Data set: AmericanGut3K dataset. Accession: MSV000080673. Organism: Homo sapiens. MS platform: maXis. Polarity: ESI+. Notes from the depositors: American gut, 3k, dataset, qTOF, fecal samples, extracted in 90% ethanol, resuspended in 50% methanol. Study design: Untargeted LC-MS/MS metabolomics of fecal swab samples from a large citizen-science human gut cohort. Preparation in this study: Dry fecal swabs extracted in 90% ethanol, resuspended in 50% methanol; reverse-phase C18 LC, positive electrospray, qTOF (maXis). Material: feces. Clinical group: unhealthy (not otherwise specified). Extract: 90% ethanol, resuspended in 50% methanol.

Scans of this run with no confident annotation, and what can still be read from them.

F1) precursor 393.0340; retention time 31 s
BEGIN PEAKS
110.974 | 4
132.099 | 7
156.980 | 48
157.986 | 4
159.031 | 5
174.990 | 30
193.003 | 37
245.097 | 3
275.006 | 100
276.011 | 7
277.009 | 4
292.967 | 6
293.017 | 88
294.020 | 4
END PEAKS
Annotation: Reads as metal adduct ion.

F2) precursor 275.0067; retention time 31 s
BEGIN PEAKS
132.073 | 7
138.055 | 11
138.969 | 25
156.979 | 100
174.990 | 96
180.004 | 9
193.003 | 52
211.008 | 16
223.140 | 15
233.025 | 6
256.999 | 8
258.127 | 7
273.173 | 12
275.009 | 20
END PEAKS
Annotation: By mass alone: 138.055 C7H8NO2+.

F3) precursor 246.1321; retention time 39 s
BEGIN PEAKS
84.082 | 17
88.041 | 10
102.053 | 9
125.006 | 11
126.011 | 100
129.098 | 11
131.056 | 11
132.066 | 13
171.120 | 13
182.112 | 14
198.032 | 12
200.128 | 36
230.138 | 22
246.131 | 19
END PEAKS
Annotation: Ion formula C11H20NO5+; adduct and structure open. A better scan would help confirm this.

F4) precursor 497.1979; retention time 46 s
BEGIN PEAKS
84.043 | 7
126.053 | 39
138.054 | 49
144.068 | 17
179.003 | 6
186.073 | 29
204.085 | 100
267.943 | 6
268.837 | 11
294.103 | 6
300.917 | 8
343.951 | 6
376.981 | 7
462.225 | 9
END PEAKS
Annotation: Tentatively (NAG)(NAM)-None, CC(=O)NC1C(OC2C(CO)OC(O)C(NC(C)=O)C2OC(C)C(=O)O)OC(CO)C(O)C1O or a related isomer (C19H32N2O13, [M+H]+). A better scan would help confirm this.
Chance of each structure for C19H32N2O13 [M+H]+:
- 19% (NAG)(NAM)-None, CC(=O)NC1C(OC2C(CO)OC(O)C(NC(C)=O)C2OC(C)C(=O)O)OC(CO)C(O)C1O
- 16% beta-MurNAc-(1->4)-GlcpNAc, CC(=O)NC1C(O)OC(CO)C(OC2OC(CO)C(O)C(OC(C)C(=O)O)C2NC(C)=O)C1O
- 65% something else

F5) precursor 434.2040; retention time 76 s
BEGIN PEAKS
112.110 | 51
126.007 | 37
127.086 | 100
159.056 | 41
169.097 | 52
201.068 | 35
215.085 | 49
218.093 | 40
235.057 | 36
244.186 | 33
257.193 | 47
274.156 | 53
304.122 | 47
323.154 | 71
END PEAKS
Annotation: No annotation.

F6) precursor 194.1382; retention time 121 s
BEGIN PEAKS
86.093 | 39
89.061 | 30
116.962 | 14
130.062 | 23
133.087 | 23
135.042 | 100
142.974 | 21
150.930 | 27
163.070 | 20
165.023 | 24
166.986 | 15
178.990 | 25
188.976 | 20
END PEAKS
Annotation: Ion formula probably C8H20NO4+.

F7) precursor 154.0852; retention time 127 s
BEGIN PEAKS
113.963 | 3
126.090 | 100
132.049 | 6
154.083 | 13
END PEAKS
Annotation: Ion formula probably C8H12NO2+. A better scan would help confirm this.

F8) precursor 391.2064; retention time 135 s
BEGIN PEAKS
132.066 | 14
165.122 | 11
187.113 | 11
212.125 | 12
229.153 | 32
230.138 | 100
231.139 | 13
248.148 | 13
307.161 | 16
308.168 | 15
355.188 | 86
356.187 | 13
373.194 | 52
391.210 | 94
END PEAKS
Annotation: Tentative formulas, best first: C17H31N2O8+ 0.57. The first would be C17H30N2O8 as [M+H]+. Under C17H31N2O8+: assigned ions: 373.194 C17H29N2O7+, 355.188 C17H27N2O6+, 230.138 C11H20NO4+, 229.153 C11H21N2O3+. Neutral losses: H2O to 373.194, C6H10O5 to 229.153.

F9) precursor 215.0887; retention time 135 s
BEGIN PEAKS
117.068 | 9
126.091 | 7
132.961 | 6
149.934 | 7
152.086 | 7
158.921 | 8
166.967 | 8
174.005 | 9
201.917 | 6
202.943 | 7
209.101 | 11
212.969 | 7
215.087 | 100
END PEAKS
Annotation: Ion formula probably C8H16NaO5+. A better scan would help confirm this.

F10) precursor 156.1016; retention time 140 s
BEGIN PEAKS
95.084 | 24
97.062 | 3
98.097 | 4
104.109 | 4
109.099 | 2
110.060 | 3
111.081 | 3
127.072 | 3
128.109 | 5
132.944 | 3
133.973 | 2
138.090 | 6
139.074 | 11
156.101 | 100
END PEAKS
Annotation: Ion formula C8H14NO2+; adduct and structure open. A better scan would help confirm this.

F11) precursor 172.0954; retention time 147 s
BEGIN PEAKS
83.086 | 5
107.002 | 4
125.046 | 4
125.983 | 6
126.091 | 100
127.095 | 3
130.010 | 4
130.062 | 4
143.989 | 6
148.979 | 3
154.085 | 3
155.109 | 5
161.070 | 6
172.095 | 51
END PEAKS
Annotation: C8H14NO3+; most likely C8H13NO3 as [M+H]+. No structure assigned. Class: Carboxylic acids and derivatives. A better scan would help confirm this.

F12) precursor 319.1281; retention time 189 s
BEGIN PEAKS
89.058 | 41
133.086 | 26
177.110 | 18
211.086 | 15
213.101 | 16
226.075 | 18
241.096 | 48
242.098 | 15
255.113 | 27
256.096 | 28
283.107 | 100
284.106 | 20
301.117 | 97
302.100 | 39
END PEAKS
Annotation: Main product ions: 302.100 C16H16NO5+, 301.117 C16H17N2O4+, 283.107 C16H15N2O3+, 256.096 C15H14NO3+, 255.113 C15H15N2O2+, 241.096 C14H13N2O2+. Ion formula probably C16H19N2O5+.

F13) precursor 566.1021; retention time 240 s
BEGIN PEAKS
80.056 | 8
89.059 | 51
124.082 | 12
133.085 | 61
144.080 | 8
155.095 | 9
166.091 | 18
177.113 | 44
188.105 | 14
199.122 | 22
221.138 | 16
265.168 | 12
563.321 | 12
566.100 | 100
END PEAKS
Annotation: By mass alone: 144.080 C10H10N+, 89.059 C4H9O2+. Commonly read as 89.059 (polyethylene glycol unit), though other structures fit.

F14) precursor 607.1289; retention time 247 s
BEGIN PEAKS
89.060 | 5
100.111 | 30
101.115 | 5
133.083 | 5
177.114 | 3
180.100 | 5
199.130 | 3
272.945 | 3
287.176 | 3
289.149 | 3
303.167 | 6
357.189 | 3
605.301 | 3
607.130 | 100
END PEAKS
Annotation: By mass alone: 100.111 C6H14N+, 89.060 C4H9O2+. Commonly read as 89.060 (polyethylene glycol unit), though other structures fit.

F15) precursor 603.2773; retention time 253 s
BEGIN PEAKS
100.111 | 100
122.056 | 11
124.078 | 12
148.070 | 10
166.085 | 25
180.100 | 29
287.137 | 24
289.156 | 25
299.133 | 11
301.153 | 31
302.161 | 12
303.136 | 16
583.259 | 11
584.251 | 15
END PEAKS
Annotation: C33H39N4O7+; most likely C33H38N4O7 as [M+H]+. No structure assigned. A better scan would help confirm this.
